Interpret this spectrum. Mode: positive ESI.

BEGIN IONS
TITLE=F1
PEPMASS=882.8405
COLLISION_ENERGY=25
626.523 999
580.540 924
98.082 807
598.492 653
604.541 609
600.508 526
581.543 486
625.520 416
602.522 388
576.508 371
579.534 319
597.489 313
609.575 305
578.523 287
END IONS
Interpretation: Composition C55H110NO6+; not identified further. The selected precursor is its M+2 isotope peak. The spectrum may be mixed. Elutes at 1030 s.

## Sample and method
Source: Mus musculus
Mass spectrometer: Thermo Q Exactive Plus Orbitrap
Genotype: wild type
Method: positive mode, reversed phase C18
Material: liver
Treatment: high-fat diet
Time: 16 weeks
Run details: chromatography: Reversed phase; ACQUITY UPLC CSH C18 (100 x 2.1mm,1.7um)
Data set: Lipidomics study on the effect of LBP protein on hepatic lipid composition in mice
